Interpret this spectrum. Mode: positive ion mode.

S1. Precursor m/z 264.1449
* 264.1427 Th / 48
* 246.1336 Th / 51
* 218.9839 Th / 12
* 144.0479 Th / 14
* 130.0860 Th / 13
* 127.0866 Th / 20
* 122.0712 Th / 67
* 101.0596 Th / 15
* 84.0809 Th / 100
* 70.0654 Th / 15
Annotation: C11H22NO6+; most likely C11H21NO6 as [M+H]+. No structure assigned. This scan alone may not settle the call. RT 0.3 min.
Assigned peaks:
264.1427 C11H22NO6+ precursor
246.1336 C11H20NO5+ (loss of H2O)
130.0860 C6H12NO2+
101.0596 C5H9O2+
84.0809 C5H10N+
70.0654 C4H8N+
Possible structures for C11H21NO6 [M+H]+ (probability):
CC(C)CC(NCC(=O)C(O)C(O)CO)C(=O)O 12%
CC(C)CC(NCC1(O)OCC(O)C1O)C(=O)O (in silico) 3%
something else 85%

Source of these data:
Organism or sample type: Rattus norvegicus
Mass spectrometer: Q Exactive
Preparation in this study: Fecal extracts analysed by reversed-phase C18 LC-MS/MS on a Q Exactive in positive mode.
Run details: treatment: prebiotic diet; material: feces
Data set: ONR Primary - Rat - fecal
